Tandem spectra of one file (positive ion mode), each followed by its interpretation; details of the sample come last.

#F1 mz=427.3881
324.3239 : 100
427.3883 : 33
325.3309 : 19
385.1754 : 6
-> [M+H]+ of C25H50N2O3; a weak lead is carboxymethyl-dimethyl-[3-(octadecanoylamino)propyl]azanium, CCCCCCCCCCCCCCCCCC(=O)NCCC[N+](C)(C)CC(=O)[O-] or something close to it. Estimated probability 0.59. RT 9.1 min.
Possible structures for C25H50N2O3 [M+H]+ (probability): 59% carboxymethyl-dimethyl-[3-(octadecanoylamino)propyl]azanium, CCCCCCCCCCCCCCCCCC(=O)NCCC[N+](C)(C)CC(=O)[O-]; 4% CC(C)CCCCCCCCCCCCCCC(=O)NCCC[N+](C)(C)CC(=O)[O-]; 37% not listed
Fragment ions: 427.3883: C25H51N2O3+ precursor; 324.3239: C21H42NO+

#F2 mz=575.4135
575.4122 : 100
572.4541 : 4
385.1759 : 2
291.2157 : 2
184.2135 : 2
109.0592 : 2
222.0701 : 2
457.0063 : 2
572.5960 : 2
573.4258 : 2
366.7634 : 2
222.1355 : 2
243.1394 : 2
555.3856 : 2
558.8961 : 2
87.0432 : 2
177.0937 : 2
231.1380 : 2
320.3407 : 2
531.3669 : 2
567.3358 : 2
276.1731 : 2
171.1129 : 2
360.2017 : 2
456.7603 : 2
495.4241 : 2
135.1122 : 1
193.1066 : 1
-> Best ion formula, uncertain: C29H60NaO9+. Another ion of the same compound would help confirm this. RT 9.1 min.

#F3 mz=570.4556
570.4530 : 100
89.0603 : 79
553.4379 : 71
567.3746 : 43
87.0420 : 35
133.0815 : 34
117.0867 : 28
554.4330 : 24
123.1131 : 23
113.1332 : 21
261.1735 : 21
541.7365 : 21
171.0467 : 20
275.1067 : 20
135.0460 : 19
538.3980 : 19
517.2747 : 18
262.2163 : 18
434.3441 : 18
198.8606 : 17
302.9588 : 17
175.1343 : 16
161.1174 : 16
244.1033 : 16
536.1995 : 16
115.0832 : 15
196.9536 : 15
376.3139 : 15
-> Ion formula C29H64NO9+; adduct and structure open. This scan alone may not settle the call. Much of the strong signal is not assigned to this ion. RT 9.1 min.

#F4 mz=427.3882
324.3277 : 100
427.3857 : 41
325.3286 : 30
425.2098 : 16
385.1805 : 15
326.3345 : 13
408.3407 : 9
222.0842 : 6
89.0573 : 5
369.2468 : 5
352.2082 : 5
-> Ion formula C25H51N2O3+; adduct and structure open. This scan alone may not settle the call. RT 9.2 min.

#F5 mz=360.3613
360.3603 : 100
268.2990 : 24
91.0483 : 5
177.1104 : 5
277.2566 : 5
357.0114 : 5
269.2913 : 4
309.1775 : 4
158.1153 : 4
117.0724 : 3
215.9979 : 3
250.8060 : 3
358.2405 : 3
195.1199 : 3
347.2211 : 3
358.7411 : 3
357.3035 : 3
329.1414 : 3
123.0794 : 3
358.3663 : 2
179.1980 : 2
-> [M]+ of C25H46N; a weak lead is Cetalkonium, CCCCCCCCCCCCCCCC[N+](C)(C)Cc1ccccc1 or something close to it. RT 9.2 min.

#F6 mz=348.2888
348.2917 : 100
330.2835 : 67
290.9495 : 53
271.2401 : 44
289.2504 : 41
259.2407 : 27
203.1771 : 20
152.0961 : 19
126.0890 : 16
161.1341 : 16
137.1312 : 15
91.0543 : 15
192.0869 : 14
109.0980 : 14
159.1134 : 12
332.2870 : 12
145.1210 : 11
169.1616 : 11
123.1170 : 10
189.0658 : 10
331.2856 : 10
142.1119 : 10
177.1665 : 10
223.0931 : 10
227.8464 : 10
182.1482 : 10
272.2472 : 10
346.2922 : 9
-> Fragments with one fitting formula: 137.1312 C10H17+, 91.0543 C7H7+. Formula: undetermined. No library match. RT 9.2 min.

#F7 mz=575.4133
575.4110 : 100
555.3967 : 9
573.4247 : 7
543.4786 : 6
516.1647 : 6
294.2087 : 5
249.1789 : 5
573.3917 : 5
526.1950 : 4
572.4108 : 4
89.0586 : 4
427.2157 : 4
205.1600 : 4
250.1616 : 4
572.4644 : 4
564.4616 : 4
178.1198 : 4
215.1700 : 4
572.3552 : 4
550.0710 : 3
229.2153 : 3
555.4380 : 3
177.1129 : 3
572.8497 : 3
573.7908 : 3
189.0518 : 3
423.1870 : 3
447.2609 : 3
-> Best ion formula, uncertain: C29H60NaO9+. Another ion of the same compound would help confirm this. RT 9.2 min.

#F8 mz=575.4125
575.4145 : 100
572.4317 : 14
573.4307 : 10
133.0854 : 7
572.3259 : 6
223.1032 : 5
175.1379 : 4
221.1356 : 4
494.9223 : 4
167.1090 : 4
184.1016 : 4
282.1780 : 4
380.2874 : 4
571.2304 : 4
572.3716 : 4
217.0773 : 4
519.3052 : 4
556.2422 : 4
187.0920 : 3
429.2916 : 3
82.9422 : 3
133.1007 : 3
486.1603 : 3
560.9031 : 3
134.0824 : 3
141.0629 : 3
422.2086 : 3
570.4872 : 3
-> Fragments with one fitting formula: 133.1007 C10H13+, 133.0854 C6H13O3+. Formula: undetermined. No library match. RT 9.2 min.

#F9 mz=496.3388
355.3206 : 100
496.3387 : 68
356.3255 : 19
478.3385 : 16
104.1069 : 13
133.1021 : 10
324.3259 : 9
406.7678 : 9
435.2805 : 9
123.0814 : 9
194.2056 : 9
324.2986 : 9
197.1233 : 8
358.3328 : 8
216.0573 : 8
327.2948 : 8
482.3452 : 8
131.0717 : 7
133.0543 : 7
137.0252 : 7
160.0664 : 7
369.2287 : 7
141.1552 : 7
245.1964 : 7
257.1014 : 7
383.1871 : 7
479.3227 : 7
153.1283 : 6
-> Ion formula C24H51NO7P+; adduct and structure open. RT 9.3 min.

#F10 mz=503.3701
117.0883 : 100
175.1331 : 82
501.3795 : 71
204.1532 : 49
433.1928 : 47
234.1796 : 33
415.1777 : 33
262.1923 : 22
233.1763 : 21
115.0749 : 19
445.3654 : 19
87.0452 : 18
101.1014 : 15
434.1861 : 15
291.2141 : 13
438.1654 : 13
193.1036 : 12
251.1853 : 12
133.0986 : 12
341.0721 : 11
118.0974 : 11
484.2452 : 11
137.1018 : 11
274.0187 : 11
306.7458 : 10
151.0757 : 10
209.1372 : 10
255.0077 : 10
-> Fragments with one fitting formula: 118.0974 C4H12N3O+, 115.0749 C6H11O2+. Formula: undetermined. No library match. RT 9.3 min.

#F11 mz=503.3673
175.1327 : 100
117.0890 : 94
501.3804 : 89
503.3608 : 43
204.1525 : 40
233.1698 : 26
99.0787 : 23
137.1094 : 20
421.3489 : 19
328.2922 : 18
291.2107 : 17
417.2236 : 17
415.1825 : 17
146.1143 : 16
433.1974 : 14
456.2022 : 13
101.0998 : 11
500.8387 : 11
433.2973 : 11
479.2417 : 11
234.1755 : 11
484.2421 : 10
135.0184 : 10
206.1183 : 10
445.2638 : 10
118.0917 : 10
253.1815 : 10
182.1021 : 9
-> Formula: undetermined. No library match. RT 9.3 min.

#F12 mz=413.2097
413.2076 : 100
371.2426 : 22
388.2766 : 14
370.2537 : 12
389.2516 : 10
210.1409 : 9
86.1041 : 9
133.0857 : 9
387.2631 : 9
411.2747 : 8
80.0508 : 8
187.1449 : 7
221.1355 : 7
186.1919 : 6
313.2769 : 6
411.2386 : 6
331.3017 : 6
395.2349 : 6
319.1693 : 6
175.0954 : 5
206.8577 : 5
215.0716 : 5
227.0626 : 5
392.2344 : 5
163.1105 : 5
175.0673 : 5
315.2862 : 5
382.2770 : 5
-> Fragments with one fitting formula: 163.1105 C11H15O+. Formula: undetermined. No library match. RT 9.3 min.

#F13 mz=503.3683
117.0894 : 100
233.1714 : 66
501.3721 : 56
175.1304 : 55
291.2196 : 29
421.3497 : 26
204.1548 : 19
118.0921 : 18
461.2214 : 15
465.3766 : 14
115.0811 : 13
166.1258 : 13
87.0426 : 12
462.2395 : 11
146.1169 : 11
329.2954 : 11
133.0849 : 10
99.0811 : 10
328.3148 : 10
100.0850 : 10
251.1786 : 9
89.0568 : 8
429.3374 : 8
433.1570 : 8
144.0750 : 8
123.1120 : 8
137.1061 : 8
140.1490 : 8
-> Fragments with one fitting formula: 146.1169 C7H16NO2+, 137.1061 C8H13N2+, 133.0849 C6H13O3+. Formula: undetermined. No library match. RT 9.3 min.

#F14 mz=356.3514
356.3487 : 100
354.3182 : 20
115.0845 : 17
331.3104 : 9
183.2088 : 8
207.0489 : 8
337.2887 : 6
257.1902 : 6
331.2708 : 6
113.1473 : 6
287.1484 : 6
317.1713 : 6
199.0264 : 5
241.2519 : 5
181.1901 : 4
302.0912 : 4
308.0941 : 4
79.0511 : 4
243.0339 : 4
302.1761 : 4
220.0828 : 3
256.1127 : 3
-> Best ion formula, uncertain: C22H46NO2+. RT 9.3 min.

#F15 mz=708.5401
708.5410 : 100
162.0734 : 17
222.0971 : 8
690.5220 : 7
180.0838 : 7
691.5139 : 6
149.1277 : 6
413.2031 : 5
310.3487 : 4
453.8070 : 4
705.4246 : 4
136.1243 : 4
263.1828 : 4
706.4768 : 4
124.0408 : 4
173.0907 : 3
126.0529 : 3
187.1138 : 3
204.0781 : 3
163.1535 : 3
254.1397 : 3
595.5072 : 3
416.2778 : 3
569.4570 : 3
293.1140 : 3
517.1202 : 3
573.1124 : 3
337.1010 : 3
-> Fragments with one fitting formula: 173.0907 C7H13N2O3+, 163.1535 C6H19N4O+, 149.1277 C6H17N2O2+. Formula: undetermined. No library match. RT 9.3 min.

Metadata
Study organism: Sediment community
Acquired on: maXis
Material: sediment extract
Method: maXis
Title: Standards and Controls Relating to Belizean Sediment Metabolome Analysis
